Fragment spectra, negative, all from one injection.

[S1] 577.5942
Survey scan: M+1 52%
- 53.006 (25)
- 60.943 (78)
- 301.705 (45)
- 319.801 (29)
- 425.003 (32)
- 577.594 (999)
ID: Likely inorganic or metal-containing ion. Estimated probability 0.65. tR 13.4 min.

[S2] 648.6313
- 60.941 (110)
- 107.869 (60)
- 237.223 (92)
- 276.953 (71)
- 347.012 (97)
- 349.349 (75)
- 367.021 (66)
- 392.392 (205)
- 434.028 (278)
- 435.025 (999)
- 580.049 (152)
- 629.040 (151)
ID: Composition C42H82NO3-; not identified further. A better scan would help confirm this. The spectrum may be mixed. tR 13.4 min.

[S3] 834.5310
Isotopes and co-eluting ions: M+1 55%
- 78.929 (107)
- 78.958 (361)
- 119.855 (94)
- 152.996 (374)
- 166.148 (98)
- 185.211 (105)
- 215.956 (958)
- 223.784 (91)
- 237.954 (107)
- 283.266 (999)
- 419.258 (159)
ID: Likely the lipid PS 40:6 (C46H78NO10P, [M-H]-). Estimated probability 0.80. tR 13.4 min.
Annotated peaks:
152.996: C3H6O5P-
215.956: C2H3NO9P-
237.954: C5H3O9P-•
283.266: C18H35O2-
419.258: C21H40O6P-

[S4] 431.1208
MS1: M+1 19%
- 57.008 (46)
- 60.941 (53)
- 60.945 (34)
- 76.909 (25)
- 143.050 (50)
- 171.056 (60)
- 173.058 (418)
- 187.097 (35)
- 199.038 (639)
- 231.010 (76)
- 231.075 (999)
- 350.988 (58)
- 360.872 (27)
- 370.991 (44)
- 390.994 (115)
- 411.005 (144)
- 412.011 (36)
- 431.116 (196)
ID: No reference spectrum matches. Tentative formulas, best first: C19H19N4O8-, score 0.34. tR 13.6 min.

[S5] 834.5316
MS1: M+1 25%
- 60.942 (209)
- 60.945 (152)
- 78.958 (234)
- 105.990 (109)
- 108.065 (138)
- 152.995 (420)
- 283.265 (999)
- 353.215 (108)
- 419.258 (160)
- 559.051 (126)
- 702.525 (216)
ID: C46H77NO10P-; most likely C46H78NO10P as [M-H]-. No structure assigned. Class: Glycerophospholipids. Estimated probability 0.79. tR 13.6 min.
Annotated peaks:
283.265: C18H35O2-
353.215: C23H29O3-
419.258: C21H40O6P-
702.525: C42H73NO5P- (loss of C4H4O5)

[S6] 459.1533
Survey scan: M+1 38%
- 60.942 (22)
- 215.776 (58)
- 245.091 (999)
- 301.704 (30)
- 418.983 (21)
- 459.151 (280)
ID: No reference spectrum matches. Tentative formulas, best first: C21H23N4O8-, score 0.32. tR 13.6 min.

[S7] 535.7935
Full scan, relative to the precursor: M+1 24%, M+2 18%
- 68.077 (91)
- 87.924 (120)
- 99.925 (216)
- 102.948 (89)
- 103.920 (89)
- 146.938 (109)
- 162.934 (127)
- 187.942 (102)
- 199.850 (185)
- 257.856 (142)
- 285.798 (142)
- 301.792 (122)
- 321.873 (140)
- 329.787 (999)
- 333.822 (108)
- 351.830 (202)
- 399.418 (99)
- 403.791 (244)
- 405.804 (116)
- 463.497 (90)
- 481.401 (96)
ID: Likely inorganic or metal-containing ion. Estimated probability 0.80. tR 13.7 min.

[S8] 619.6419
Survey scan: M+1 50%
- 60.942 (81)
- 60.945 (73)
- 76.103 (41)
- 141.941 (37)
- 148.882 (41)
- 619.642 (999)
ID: Likely inorganic or metal-containing ion. Estimated probability 0.65. tR 13.7 min.

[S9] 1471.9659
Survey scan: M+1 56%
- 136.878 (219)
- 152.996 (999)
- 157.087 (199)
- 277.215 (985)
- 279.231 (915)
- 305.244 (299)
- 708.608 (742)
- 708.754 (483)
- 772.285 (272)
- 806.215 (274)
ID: Best ion formula, uncertain: C83H141O17P2-. tR 13.8 min.

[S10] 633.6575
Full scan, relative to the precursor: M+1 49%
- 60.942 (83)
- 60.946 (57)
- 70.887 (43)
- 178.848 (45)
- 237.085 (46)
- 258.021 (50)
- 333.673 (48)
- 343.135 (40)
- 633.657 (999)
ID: Likely inorganic or metal-containing ion. Estimated probability 0.65. tR 13.9 min.

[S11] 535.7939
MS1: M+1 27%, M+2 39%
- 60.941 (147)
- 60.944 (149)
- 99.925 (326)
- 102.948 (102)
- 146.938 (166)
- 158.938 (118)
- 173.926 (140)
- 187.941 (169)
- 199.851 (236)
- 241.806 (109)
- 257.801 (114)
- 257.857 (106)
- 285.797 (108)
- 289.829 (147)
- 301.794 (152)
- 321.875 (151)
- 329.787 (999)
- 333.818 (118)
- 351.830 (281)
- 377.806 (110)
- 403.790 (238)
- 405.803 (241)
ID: Likely inorganic or metal-containing ion. Estimated probability 0.80. tR 13.9 min.

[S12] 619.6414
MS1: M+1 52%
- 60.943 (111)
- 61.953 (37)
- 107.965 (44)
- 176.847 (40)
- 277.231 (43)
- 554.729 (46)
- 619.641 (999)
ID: Likely inorganic or metal-containing ion. Estimated probability 0.65. tR 13.9 min.

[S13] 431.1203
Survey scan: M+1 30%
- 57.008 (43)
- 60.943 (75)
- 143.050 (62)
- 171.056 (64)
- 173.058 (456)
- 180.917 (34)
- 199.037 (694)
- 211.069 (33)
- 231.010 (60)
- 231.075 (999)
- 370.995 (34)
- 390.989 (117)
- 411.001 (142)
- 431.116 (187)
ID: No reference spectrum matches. Tentative formulas, best first: C19H19N4O8-, score 0.10. Fragments with one fitting formula: 173.058 C6H9N2O4-. tR 13.9 min.

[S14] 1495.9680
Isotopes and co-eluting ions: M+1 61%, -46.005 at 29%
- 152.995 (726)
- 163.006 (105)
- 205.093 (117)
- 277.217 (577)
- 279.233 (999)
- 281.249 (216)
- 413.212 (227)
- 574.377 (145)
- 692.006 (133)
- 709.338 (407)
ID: Best ion formula, uncertain: C85H141O17P2-. tR 14.0 min.

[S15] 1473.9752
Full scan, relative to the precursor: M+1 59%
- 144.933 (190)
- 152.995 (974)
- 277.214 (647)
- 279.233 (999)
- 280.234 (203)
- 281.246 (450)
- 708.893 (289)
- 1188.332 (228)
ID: Best ion formula, uncertain: C83H143O17P2-. A better scan would help confirm this. tR 14.0 min.

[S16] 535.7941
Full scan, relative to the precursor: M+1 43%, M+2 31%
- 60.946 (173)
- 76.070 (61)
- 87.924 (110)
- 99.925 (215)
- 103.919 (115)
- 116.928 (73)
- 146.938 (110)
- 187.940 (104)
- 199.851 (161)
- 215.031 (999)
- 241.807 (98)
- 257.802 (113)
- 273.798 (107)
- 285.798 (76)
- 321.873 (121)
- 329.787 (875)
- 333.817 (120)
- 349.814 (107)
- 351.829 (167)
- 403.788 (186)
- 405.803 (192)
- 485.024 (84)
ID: Likely inorganic or metal-containing ion. Estimated probability 0.80. tR 14.1 min.

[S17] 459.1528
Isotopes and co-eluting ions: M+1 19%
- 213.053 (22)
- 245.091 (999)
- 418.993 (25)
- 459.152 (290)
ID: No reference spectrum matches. Tentative formulas, best first: C21H23N4O8-, score 0.35. tR 14.1 min.

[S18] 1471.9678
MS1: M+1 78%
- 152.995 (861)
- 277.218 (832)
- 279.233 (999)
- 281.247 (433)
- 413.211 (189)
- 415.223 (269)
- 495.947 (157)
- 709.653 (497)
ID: Best ion formula, uncertain: C83H141O17P2-. Class: Glycerophospholipids. Estimated probability 0.60. tR 14.2 min.
Annotated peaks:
277.218: C18H29O2-
279.233: C18H31O2-
413.211: C21H34O6P-
495.947: C14H10O16P2-•

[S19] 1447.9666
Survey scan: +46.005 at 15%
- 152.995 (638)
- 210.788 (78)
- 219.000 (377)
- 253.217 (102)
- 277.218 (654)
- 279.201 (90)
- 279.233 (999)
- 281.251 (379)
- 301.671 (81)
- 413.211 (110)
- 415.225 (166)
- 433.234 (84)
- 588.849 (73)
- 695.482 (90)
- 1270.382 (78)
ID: C81H141O17P2-; most likely C81H142O17P2 as [M-H]-. No structure assigned. Class: Glycerophospholipids. Estimated probability 0.79. tR 14.3 min.
Annotated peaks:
253.217: C16H29O2-
277.218: C18H29O2-
279.233: C18H31O2-
281.251: C18H33O2-
413.211: C21H34O6P-

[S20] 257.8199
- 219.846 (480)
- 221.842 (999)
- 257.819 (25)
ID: Likely inorganic or metal-containing ion. Estimated probability 0.80. tR 14.3 min.

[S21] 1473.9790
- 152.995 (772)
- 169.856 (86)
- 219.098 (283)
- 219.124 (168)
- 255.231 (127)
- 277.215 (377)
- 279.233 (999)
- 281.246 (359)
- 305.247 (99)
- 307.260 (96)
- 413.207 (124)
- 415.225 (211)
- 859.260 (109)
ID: Best ion formula, uncertain: C81H144NaO17P2-. Class: Glycerophospholipids. This ion alone may not settle the call. Estimated probability 0.71. tR 14.4 min.
Annotated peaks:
219.124: C10H19O5-
277.215: C16H30NaO2-
281.246: C16H34NaO2-
305.247: C18H34NaO2-
415.225: C19H37NaO6P-

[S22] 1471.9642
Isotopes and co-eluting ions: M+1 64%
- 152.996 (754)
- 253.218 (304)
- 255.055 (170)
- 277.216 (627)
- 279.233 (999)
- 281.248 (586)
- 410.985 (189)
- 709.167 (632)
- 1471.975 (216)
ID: Best ion formula, uncertain: C83H141O17P2-. Class: Glycerophospholipids. Estimated probability 0.60. tR 14.4 min.
Annotated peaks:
152.996: C3H6O5P-
253.218: C16H29O2-
279.233: C18H31O2-
1471.975: C83H141O17P2- (precursor)

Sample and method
Source: Danio rerio
Mass spectrometer: Thermo Q Exactive HF-X Orbitrap
Material: muscle
Method: reversed phase C18, positive/negative switching, lipidomics
Genotype: wild type
Time: 4 weeks
This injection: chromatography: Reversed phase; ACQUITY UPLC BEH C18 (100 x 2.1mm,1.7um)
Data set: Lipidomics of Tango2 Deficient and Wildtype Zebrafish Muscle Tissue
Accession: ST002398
